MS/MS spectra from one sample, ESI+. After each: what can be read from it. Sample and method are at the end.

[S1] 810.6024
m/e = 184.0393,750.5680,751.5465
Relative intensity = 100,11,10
Likely formula C46H84NO8P ([M+H]+, ion C46H85NO8P+). Estimated probability 0.81. Eluted at 20.4 min.
Peaks: m/z 184.0393 C11H6NO2+

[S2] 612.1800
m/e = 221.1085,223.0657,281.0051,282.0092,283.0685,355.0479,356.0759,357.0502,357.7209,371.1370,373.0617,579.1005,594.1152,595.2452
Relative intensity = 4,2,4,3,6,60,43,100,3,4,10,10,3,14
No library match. No formula scored well. Eluted at 20.4 min.

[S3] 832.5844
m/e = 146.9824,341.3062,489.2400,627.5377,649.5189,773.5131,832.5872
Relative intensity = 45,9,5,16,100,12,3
Tentatively the lipid PC 38:4 (C46H84NO8P, [M+Na]+). Estimated probability 0.50. Eluted at 20.5 min.
Peaks: m/z 146.9824 C2H5NaO4P+; m/z 341.3062 C21H41O3+; m/z 489.2400 C25H39NaO6P+; m/z 627.5377 C41H71O4+; m/z 773.5131 C43H75NaO8P+; m/z 832.5872 C46H84NNaO8P+ (precursor)

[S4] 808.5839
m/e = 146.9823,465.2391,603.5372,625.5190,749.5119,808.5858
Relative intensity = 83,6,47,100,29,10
Ion formula probably C44H84NNaO8P+. Estimated probability 0.64. Eluted at 20.7 min.
Peaks: m/z 146.9823 C2H5NaO4P+; m/z 465.2391 C23H39NaO6P+; m/z 603.5372 C39H71O4+; m/z 749.5119 C41H75NaO8P+; m/z 808.5858 C44H84NNaO8P+ (precursor)

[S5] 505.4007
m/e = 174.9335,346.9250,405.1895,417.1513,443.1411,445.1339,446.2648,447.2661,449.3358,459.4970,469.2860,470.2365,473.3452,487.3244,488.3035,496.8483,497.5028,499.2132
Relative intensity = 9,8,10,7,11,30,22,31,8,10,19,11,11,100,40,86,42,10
Ion formula probably C30H53N2O4+. This scan alone may not settle the call. Eluted at 20.8 min.

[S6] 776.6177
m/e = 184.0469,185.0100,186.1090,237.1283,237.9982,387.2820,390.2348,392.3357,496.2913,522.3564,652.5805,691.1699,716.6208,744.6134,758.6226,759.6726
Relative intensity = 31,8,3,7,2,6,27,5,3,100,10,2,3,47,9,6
Tentatively the lipid PC 35:0 (C43H86NO8P, [M+H]+). Estimated probability 0.58. Eluted at 20.8 min.
Peaks: m/z 237.1283 C17H17O+; m/z 522.3564 C26H53NO7P+; m/z 652.5805 C40H79NO3P+

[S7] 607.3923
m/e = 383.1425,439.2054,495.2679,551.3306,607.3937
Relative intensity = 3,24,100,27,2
Likely formula C38H55O4P ([M+H]+, ion C38H56O4P+). Estimated probability 0.88. Eluted at 20.9 min.
Chance of each structure for C38H55O4P [M+H]+: CC(C)(C)c1ccc(OP(=O)(Oc2ccc(C(C)(C)C)cc2C(C)(C)C)Oc2ccc(C(C)(C)C)cc2C(C)(C)C)cc1 (in silico) 16%; (2-tert-butylphenyl) bis(2,4-ditert-butylphenyl) phosphate, CC(C)(C)c1ccc(OP(=O)(Oc2ccccc2C(C)(C)C)Oc2ccc(C(C)(C)C)cc2C(C)(C)C)c(C(C)(C)C)c1 4%; something else 80%
Peaks: m/z 439.2054 C26H32O4P+; m/z 495.2679 C30H40O4P+; m/z 551.3306 C34H48O4P+; m/z 607.3937 C38H56O4P+ (precursor)

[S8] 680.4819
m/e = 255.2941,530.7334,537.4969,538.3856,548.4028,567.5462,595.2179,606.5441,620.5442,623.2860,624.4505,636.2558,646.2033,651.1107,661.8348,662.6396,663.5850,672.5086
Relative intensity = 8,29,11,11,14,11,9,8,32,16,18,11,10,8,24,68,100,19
Ion formula probably C42H67NO4P+. This ion alone may not settle the call. Eluted at 21.0 min.

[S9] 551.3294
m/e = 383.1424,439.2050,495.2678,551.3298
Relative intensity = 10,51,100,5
Likely formula C34H47O4P ([M+H]+, ion C34H48O4P+). Estimated probability 0.75. Eluted at 21.0 min.
Chance of each structure for C34H47O4P [M+H]+: bis(2,4-ditert-butylphenyl) phenyl phosphate, CC(C)(C)c1ccc(OP(=O)(Oc2ccccc2)Oc2ccc(C(C)(C)C)cc2C(C)(C)C)c(C(C)(C)C)c1 28%; CC(C)(C)c1ccc(OP(=O)(Oc2ccc(C(C)(C)C)cc2)Oc2ccc(C(C)(C)C)cc2C(C)(C)C)cc1 (in silico) 3%; something else 69%
Peaks: m/z 383.1424 C22H24O4P+; m/z 439.2050 C26H32O4P+; m/z 495.2678 C30H40O4P+; m/z 551.3298 C34H48O4P+ (precursor)

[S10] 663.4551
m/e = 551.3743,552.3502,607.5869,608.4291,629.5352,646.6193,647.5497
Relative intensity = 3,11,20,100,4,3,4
Composition C42H64O4P+; not identified further. This scan alone may not settle the call. Some main peaks are unassigned, so the spectrum may be mixed. Eluted at 21.3 min.

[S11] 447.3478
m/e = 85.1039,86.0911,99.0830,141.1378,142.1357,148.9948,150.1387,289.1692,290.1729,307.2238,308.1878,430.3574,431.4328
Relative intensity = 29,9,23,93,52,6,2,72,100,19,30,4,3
Ion formula probably C28H47O4+. Some main peaks are unassigned, so the spectrum may be mixed. Eluted at 21.4 min.

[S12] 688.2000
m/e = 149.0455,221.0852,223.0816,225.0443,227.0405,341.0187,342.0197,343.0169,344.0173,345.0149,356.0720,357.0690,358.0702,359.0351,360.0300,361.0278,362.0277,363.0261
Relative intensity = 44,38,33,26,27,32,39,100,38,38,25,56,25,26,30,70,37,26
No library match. No formula scored well. Fragments with one fitting formula: 149.0455 C5H9O5+. Eluted at 21.5 min.

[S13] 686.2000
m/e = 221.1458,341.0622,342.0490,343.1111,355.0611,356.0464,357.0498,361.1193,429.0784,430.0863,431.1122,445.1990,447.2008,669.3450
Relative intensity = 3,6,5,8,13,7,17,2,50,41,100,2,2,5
Reads as siloxane background ion. This scan alone may not settle the call. Estimated probability 0.69. Eluted at 21.7 min.

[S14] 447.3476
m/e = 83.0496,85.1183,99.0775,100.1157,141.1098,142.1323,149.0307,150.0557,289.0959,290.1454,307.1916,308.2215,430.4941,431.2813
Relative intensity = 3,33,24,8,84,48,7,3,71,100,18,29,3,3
Ion formula probably C28H47O4+. Some main peaks are unassigned, so the spectrum may be mixed. Eluted at 21.7 min.

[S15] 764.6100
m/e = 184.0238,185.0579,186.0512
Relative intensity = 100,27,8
Ion formula probably C42H85NO8P+. The selected precursor is its M+2 isotope peak. Estimated probability 0.57. Eluted at 21.8 min.

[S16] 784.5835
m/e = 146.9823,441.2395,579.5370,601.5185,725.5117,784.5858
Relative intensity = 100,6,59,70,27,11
Ion formula probably C42H84NNaO8P+. Estimated probability 0.63. Eluted at 21.8 min.
Peaks: m/z 146.9823 C2H5NaO4P+; m/z 441.2395 C21H39NaO6P+; m/z 579.5370 C37H71O4+; m/z 601.5185 C37H70NaO4+; m/z 725.5117 C39H75NaO8P+; m/z 784.5858 C42H84NNaO8P+ (precursor)

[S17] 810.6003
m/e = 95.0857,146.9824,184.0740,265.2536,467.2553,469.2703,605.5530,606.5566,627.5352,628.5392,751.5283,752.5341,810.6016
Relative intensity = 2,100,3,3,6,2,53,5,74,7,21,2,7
Composition C44H86NNaO8P+; not identified further. This scan alone may not settle the call. Estimated probability 0.92. Eluted at 21.9 min.
Peaks: m/z 146.9824 C2H5NaO4P+; m/z 467.2553 C23H41NaO6P+; m/z 605.5530 C39H73O4+; m/z 751.5283 C41H77NaO8P+; m/z 810.6016 C44H86NNaO8P+ (precursor)

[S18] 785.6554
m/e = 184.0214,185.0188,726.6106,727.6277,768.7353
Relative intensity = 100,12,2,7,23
Ion formula probably C45H90N2O6P+. Some main peaks are unassigned, so the spectrum may be mixed. Eluted at 21.9 min.

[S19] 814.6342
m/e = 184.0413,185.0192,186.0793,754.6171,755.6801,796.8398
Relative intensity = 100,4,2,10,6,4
Composition C46H89NO8P+; not identified further. This scan alone may not settle the call. Some main peaks are unassigned, so the spectrum may be mixed. Eluted at 21.9 min.

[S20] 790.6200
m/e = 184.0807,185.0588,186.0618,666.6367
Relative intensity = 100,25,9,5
Ion formula probably C47H84NO8+. This scan alone may not settle the call. Eluted at 22.0 min.

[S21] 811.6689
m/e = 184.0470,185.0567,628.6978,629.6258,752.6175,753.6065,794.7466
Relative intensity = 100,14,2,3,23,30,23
Ion formula probably C47H92N2O6P+. This scan alone may not settle the call. Eluted at 22.0 min.

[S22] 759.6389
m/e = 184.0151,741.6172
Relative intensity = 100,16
Ion formula probably C43H88N2O6P+. This scan alone may not settle the call. Eluted at 22.0 min.

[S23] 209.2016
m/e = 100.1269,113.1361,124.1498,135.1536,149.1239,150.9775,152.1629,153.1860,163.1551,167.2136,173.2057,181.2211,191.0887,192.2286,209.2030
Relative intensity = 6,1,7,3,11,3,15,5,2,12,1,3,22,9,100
Composition C13H25N2+; not identified further. This scan alone may not settle the call. Eluted at 22.0 min.

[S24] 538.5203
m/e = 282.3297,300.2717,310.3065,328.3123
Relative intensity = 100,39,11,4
Ion formula probably C34H68NO3+. Estimated probability 0.56. Eluted at 22.1 min.

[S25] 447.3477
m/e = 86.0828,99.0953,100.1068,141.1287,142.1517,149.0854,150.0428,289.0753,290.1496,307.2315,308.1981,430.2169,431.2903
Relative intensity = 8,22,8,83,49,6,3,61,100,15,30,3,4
Ion formula probably C28H47O4+. Eluted at 22.1 min.

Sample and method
Acquired on: LTQ Velos ETD
Method: LC-MS/MS lipidomics, positive mode
Run type: pooled QC
Data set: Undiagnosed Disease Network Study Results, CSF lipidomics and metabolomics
